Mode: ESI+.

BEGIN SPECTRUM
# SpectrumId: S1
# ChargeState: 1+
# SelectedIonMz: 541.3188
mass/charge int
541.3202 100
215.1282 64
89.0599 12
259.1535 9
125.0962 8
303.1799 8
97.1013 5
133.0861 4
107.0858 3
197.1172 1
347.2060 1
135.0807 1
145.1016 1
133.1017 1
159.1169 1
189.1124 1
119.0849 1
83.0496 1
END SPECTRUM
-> Fragments with one fitting formula: 133.0861 C6H13O3+, 125.0962 C8H13O+, 97.1013 C7H13+, 89.0599 C4H9O2+. Commonly read as 89.0599 (polyethylene glycol unit), though other structures fit. Tentative formulas, best first: C32H45O7+, score 0.25. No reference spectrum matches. Eluted at 3.4 min.

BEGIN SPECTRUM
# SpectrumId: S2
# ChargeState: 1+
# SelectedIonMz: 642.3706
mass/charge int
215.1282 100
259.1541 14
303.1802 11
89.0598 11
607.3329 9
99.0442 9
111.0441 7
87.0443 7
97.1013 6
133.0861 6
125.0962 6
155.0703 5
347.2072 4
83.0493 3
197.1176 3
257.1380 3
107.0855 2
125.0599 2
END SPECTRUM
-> Tentative composition C29H56NO14+. Confidence 0.51. Eluted at 3.4 min.
Peaks:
607.3329 C29H51O13+
303.1802 C15H27O6+
259.1541 C13H23O5+
215.1282 C11H19O4+
155.0703 C8H11O3+
133.0861 C6H13O3+
125.0962 C8H13O+
111.0441 C6H7O2+
99.0442 C5H7O2+
97.1013 C7H13+
89.0598 C4H9O2+
87.0443 C4H7O2+

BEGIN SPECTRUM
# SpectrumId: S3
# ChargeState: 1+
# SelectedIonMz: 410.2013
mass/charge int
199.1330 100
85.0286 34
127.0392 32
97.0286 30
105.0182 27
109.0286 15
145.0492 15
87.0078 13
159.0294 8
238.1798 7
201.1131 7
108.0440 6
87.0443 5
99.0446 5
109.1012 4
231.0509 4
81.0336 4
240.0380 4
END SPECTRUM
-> Ion C17H32NO10+, likely [M+NH4]+ of C17H28O10; structure open. Confidence 0.85. Eluted at 3.4 min.
Structure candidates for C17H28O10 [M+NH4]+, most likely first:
0.19 CCCCCCCC(=O)OC1OC(COC(=O)CC(=O)O)C(O)C(O)C1O (in silico)
0.81 none of these
Peaks:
238.1798 C14H24NO2+
201.1131 C10H17O4+
199.1330 C11H19O3+
159.0294 C6H7O5+
145.0492 C6H9O4+
127.0392 C6H7O3+
109.1012 C8H13+
109.0286 C6H5O2+
105.0182 C3H5O4+
99.0446 C5H7O2+
97.0286 C5H5O2+
87.0443 C4H7O2+
87.0078 C3H3O3+
85.0286 C4H5O2+

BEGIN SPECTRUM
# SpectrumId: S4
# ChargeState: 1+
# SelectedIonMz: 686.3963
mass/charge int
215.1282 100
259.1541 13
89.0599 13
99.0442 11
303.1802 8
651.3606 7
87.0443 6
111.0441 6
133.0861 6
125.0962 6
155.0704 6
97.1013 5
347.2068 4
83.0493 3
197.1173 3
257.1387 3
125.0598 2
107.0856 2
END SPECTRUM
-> Ion C31H60NO15+, likely [M+NH4]+ of C31H56O15; structure open. Confidence 0.81. Eluted at 3.4 min.
Peaks:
651.3606 C31H55O14+
303.1802 C15H27O6+
259.1541 C13H23O5+
215.1282 C11H19O4+
155.0704 C8H11O3+
133.0861 C6H13O3+
125.0962 C8H13O+
111.0441 C6H7O2+
99.0442 C5H7O2+
97.1013 C7H13+
89.0599 C4H9O2+
87.0443 C4H7O2+

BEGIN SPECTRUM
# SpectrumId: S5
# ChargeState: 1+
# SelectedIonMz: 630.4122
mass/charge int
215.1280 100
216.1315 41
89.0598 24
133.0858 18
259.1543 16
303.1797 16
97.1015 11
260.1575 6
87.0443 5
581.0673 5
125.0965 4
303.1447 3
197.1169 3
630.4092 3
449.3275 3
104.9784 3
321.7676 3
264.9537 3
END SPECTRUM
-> Fragments with one fitting formula: 133.0858 C6H13O3+, 97.1015 C7H13+, 89.0598 C4H9O2+, 87.0443 C4H7O2+. Commonly read as 133.0858 (polyethylene glycol unit), 89.0598 (polyethylene glycol unit), though other structures fit. Formula: undetermined. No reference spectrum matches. Eluted at 3.4 min.

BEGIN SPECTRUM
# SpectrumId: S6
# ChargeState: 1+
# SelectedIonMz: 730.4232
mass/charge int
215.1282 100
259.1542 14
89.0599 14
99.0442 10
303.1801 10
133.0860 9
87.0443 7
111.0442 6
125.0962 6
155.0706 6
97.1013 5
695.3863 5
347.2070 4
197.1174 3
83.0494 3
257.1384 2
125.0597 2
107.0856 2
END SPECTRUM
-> Tentative formulas, best first: C33H64NO16+, score 0.64. If right, neutral C33H60O16, [M+NH4]+. Under C33H64NO16+: fragment formulas: 695.3863 C33H59O15+, 303.1801 C15H27O6+, 259.1542 C13H23O5+, 215.1282 C11H19O4+, 155.0706 C8H11O3+, 133.0860 C6H13O3+, 125.0962 C8H13O+, 111.0442 C6H7O2+, 99.0442 C5H7O2+, 97.1013 C7H13+, 89.0599 C4H9O2+, 87.0443 C4H7O2+. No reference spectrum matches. Eluted at 3.5 min.

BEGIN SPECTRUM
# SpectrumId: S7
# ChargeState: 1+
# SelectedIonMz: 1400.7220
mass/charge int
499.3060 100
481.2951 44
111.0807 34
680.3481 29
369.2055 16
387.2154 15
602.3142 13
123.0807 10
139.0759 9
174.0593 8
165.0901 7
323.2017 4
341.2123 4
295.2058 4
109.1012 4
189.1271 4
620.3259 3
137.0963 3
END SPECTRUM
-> Fragments with one fitting formula: 139.0759 C8H11O2+, 123.0807 C8H11O+, 111.0807 C7H11O+. Formula: undetermined. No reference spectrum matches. Eluted at 3.5 min.

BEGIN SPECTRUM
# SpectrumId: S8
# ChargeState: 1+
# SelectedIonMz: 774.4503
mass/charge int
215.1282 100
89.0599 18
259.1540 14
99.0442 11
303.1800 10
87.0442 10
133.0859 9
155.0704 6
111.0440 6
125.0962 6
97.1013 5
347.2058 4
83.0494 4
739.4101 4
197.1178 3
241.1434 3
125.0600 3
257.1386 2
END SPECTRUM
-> Fragments with one fitting formula: 155.0704 C8H11O3+, 133.0859 C6H13O3+, 125.0962 C8H13O+, 111.0440 C6H7O2+, 99.0442 C5H7O2+, 89.0599 C4H9O2+, 87.0442 C4H7O2+. Commonly read as 89.0599 (polyethylene glycol unit), though other structures fit. Formula: undetermined. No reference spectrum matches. Eluted at 3.5 min.

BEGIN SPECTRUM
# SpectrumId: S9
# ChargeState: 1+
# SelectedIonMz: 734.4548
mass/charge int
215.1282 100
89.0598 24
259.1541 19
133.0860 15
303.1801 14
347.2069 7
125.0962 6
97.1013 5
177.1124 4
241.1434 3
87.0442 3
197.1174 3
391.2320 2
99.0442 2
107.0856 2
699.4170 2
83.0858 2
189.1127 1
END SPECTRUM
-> Ion C33H68NO16+, likely [M+NH4]+ of C33H64O16; structure open. Confidence 0.87. Eluted at 3.5 min.
Peaks:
347.2069 C17H31O7+
303.1801 C15H27O6+
259.1541 C13H23O5+
215.1282 C11H19O4+
133.0860 C6H13O3+
125.0962 C8H13O+
97.1013 C7H13+
89.0598 C4H9O2+

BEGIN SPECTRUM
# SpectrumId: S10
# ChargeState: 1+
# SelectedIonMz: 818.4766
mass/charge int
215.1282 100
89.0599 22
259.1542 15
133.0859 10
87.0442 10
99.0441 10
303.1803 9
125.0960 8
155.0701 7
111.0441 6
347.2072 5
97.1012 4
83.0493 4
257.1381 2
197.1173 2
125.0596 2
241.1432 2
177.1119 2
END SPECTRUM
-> Fragments with one fitting formula: 155.0701 C8H11O3+, 133.0859 C6H13O3+, 125.0960 C8H13O+, 111.0441 C6H7O2+, 99.0441 C5H7O2+, 89.0599 C4H9O2+, 87.0442 C4H7O2+. Commonly read as 89.0599 (polyethylene glycol unit), though other structures fit. Formula: undetermined. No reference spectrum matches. Eluted at 3.5 min.

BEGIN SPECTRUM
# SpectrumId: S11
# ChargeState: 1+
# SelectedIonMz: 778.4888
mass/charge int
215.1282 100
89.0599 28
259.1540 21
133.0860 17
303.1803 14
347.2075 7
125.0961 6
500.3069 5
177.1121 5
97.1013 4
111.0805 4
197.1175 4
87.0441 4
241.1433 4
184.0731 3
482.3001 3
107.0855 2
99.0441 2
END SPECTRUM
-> Fragments with one fitting formula: 133.0860 C6H13O3+, 125.0961 C8H13O+, 89.0599 C4H9O2+. Commonly read as 133.0860 (polyethylene glycol unit), 89.0599 (polyethylene glycol unit), though other structures fit. Formula: undetermined. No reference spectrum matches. Eluted at 3.6 min.

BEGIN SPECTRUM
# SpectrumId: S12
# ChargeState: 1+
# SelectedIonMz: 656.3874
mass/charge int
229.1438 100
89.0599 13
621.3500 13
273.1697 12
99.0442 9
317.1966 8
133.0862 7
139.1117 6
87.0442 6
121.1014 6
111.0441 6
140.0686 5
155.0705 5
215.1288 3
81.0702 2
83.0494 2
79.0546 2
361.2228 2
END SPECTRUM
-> Mass differences fit H2O + NH3 to 621.3500. Tentative formulas, best first: C30H58NO14+, score 0.67. If right, neutral C30H54O14, [M+NH4]+. Under C30H58NO14+: peaks explained: 621.3500 C30H53O13+, 317.1966 C16H29O6+, 273.1697 C14H25O5+, 229.1438 C12H21O4+, 155.0705 C8H11O3+, 139.1117 C9H15O+, 133.0862 C6H13O3+, 121.1014 C9H13+, 111.0441 C6H7O2+, 99.0442 C5H7O2+, 89.0599 C4H9O2+, 87.0442 C4H7O2+. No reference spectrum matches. Eluted at 3.6 min.

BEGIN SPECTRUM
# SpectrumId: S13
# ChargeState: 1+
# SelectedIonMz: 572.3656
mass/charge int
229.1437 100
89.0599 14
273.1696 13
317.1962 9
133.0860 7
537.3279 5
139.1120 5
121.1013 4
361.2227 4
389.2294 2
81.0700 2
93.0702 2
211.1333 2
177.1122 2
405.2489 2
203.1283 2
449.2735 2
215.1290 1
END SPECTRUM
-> Tentatively O=C(CCCCCCCCC(=O)OCCOCCOCCOCCO)OCCOCCOCCOCCO (C26H50O12, [M+NH4]+). Confidence 0.67. Eluted at 3.7 min.
Structure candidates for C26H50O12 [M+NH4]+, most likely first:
0.67 O=C(CCCCCCCCC(=O)OCCOCCOCCOCCO)OCCOCCOCCOCCO
0.33 none of these
Peaks:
537.3279 C26H49O11+
273.1696 C14H25O5+
229.1437 C12H21O4+
139.1120 C9H15O+
133.0860 C6H13O3+
121.1013 C9H13+
89.0599 C4H9O2+

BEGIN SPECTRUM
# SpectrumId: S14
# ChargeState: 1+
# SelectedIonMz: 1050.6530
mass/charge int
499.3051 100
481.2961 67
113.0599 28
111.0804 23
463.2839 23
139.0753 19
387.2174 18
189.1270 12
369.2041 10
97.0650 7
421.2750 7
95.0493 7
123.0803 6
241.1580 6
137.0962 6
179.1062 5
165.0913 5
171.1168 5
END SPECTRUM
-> Fragments with one fitting formula: 137.0962 C9H13O+, 123.0803 C8H11O+, 113.0599 C6H9O2+, 111.0804 C7H11O+, 97.0650 C6H9O+, 95.0493 C6H7O+. Formula: undetermined. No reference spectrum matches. Eluted at 3.7 min.

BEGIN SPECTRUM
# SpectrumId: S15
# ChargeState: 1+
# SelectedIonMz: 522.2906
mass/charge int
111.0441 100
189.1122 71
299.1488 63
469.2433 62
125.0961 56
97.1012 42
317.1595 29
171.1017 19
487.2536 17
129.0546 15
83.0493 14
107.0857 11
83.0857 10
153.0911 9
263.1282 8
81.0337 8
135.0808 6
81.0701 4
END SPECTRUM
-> Ion C24H44NO11+, likely [M+NH4]+ of C24H40O11; structure open. Confidence 0.81. Eluted at 3.7 min.
Peaks:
487.2536 C24H39O10+
469.2433 C24H37O9+
317.1595 C15H25O7+
299.1488 C15H23O6+
263.1282 C15H19O4+
189.1122 C9H17O4+
171.1017 C9H15O3+
153.0911 C9H13O2+
135.0808 C9H11O+
129.0546 C6H9O3+
125.0961 C8H13O+
111.0441 C6H7O2+
107.0857 C8H11+
97.1012 C7H13+
83.0857 C6H11+
83.0493 C5H7O+
81.0701 C6H9+
81.0337 C5H5O+

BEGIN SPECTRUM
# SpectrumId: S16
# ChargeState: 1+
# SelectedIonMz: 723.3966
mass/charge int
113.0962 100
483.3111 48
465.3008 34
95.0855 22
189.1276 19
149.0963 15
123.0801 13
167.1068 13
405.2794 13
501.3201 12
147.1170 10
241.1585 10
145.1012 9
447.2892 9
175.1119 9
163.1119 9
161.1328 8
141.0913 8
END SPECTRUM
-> Ion C38H59O13+, likely [M+H]+ of C38H58O13; structure open. Likely class: Steroids and steroid derivatives. Confidence 0.88. Eluted at 3.8 min.
Structure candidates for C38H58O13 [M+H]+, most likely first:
0.15 Arvenin II, CC(=O)OC(C)(C)CCC(=O)C(C)(O)C1C(O)CC2(C)C3CC=C4C(CC(OC5OC(CO)C(O)C(O)C5O)C(=O)C4(C)C)C3(C)C(=O)CC12C
0.85 none of these
Peaks:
501.3201 C30H45O6+
483.3111 C30H43O5+
465.3008 C30H41O4+
405.2794 C28H37O2+
241.1585 C17H21O+
189.1276 C13H17O+
175.1119 C12H15O+
167.1068 C10H15O2+
163.1119 C11H15O+
161.1328 C12H17+
149.0963 C10H13O+
147.1170 C11H15+
145.1012 C11H13+
141.0913 C8H13O2+
123.0801 C8H11O+
113.0962 C7H13O+
95.0855 C7H11+

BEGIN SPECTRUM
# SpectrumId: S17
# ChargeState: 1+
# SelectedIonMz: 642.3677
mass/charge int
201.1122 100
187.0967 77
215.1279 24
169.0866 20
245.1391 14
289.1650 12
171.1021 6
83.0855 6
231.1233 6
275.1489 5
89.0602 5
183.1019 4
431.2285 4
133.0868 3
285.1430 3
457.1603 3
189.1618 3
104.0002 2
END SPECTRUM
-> Fragments with one fitting formula: 171.1021 C9H15O3+, 169.0866 C9H13O3+, 89.0602 C4H9O2+, 83.0855 C6H11+. Tentative formulas, best first: C27H57NNaO14+, score 0.11. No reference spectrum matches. Eluted at 3.8 min.

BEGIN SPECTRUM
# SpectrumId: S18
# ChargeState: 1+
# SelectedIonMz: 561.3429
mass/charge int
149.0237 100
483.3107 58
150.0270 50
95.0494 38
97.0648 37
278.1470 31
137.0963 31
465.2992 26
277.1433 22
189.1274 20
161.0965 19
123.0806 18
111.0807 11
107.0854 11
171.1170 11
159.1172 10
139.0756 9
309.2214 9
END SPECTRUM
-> Likely Cucurbitacin q1, CC(=O)OC(C)(C)C=CC(=O)C(C)(O)C1C(O)CC2(C)C3CC=C4C(CC(O)C(O)C4(C)C)C3(C)C(=O)CC12C or a close isomer (C32H48O8, [M+H]+). Likely class: Steroids and steroid derivatives. Confidence 0.83. Eluted at 3.8 min.
Structure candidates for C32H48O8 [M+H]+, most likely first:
0.31 Cucurbitacin q1, CC(=O)OC(C)(C)C=CC(=O)C(C)(O)C1C(O)CC2(C)C3CC=C4C(CC(O)C(O)C4(C)C)C3(C)C(=O)CC12C
0.25 Cucurbitacin c, CC(=O)OC(C)(C)C=CC(=O)C(C)(O)C1C(O)CC2(C)C3CC=C4C(CCC(O)C4(C)C)C3(CO)C(=O)CC12C
0.03 CC(=O)OC(C)(C)C=CC(=O)C(C)(O)C1C(O)CC2(C)C3CC=C(C(C)C)C(CC(=O)CO)C3(C)C(=O)CC12C
0.41 none of these
Peaks:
483.3107 C30H43O5+
465.2992 C30H41O4+
309.2214 C22H29O+
277.1433 C16H21O4+
189.1274 C13H17O+
171.1170 C13H15+
161.0965 C11H13O+
159.1172 C12H15+
149.0237 C8H5O3+
139.0756 C8H11O2+
137.0963 C9H13O+
123.0806 C8H11O+
111.0807 C7H11O+
107.0854 C8H11+
97.0648 C6H9O+
95.0494 C6H7O+

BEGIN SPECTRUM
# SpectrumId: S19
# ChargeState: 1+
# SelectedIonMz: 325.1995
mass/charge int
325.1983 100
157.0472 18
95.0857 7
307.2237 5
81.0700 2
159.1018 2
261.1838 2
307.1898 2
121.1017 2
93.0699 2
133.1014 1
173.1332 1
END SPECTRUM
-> Mass differences fit CH2O2 + H2O to 261.1838. Fragments with one fitting formula: 173.1332 C13H17+, 159.1018 C8H15O3+, 133.1014 C10H13+, 121.1017 C9H13+, 95.0857 C7H11+, 93.0699 C7H9+, 81.0700 C6H9+. Tentative formulas, best first: C16H30NaO5+, score 0.12. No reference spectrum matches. Eluted at 3.9 min.

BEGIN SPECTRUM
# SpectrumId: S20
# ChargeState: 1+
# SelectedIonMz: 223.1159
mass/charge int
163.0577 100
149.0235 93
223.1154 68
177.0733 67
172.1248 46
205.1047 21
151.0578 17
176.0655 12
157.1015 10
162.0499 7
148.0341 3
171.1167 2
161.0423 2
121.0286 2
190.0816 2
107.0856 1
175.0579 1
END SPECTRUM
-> Ion C13H19OS+, likely [M+H]+ of C13H18OS; structure open. A better scan would help confirm this. Confidence 0.83. Eluted at 3.9 min.
Peaks:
223.1154 precursor
205.1047 C13H17S+
177.0733 C11H13S+
176.0655 C11H12S+•
172.1248 C13H16+•
163.0577 C10H11S+
157.1015 C12H13+
151.0578 C9H11S+

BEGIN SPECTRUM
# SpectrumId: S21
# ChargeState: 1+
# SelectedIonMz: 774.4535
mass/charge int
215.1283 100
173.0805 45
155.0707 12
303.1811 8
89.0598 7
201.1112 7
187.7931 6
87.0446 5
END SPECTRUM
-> Fragments with one fitting formula: 155.0707 C8H11O3+, 89.0598 C4H9O2+, 87.0446 C4H7O2+. Formula: undetermined. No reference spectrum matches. Eluted at 3.9 min.

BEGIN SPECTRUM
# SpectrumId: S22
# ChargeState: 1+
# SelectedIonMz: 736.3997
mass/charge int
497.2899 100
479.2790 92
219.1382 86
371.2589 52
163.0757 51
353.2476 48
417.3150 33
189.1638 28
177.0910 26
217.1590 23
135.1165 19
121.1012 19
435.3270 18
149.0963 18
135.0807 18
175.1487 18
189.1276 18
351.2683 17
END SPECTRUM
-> Fragments with one fitting formula: 149.0963 C10H13O+, 135.1165 C10H15+, 135.0807 C9H11O+, 121.1012 C9H13+. Formula: undetermined. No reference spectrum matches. Eluted at 3.9 min.

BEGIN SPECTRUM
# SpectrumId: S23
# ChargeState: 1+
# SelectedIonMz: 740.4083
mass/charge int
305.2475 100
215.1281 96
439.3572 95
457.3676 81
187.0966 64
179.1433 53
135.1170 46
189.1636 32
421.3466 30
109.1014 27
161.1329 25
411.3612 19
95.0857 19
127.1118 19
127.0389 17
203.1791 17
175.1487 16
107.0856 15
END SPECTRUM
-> Fragments with one fitting formula: 161.1329 C12H17+, 135.1170 C10H15+, 127.1118 C8H15O+, 127.0389 C6H7O3+, 109.1014 C8H13+, 107.0856 C8H11+, 95.0857 C7H11+. Formula: undetermined. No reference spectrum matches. Eluted at 4.0 min.

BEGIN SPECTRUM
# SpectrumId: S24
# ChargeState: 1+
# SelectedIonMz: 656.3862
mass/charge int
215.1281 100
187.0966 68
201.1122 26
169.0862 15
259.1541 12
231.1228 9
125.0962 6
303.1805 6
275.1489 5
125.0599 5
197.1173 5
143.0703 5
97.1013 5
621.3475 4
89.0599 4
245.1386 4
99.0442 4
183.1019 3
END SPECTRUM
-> Tentative formulas, best first: C30H58NO14+, score 0.82. If right, neutral C30H54O14, [M+NH4]+. Under C30H58NO14+: fragment formulas: 621.3475 C30H53O13+, 303.1805 C15H27O6+, 275.1489 C13H23O6+, 259.1541 C13H23O5+, 231.1228 C11H19O5+, 215.1281 C11H19O4+, 201.1122 C10H17O4+, 197.1173 C11H17O3+, 187.0966 C9H15O4+, 169.0862 C9H13O3+, 143.0703 C7H11O3+, 125.0962 C8H13O+, 125.0599 C7H9O2+, 97.1013 C7H13+. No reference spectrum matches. Eluted at 4.0 min.

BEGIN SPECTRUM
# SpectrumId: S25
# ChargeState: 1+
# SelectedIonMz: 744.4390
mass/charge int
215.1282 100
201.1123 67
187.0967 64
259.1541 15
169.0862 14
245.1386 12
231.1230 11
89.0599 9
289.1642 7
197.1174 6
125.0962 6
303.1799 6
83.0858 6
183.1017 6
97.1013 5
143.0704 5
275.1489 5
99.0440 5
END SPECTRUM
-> [M+NH4]+ of C34H62O16; a weak lead is O=C(CCCCCCC(=O)OCCOCCOCCOC(=O)CCCCCCC(=O)OCCOCCOCCO)OCCOCCOCCO or something close to it. Confidence 0.51. Eluted at 4.0 min.
Peaks:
303.1799 C15H27O6+
289.1642 C14H25O6+
275.1489 C13H23O6+
259.1541 C13H23O5+
245.1386 C12H21O5+
231.1230 C11H19O5+
215.1282 C11H19O4+
201.1123 C10H17O4+
197.1174 C11H17O3+
187.0967 C9H15O4+
183.1017 C10H15O3+
169.0862 C9H13O3+
143.0704 C7H11O3+
125.0962 C8H13O+
99.0440 C5H7O2+
97.1013 C7H13+
89.0599 C4H9O2+
83.0858 C6H11+

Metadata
Source: Cucumis melo
MS platform: Q Exactive
Preparation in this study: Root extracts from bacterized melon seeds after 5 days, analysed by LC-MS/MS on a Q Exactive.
Sample: time: 5 days; treatment: uninoculated control; setting: root position: inicio; material: seed root
Data set: Bacterized roots 3
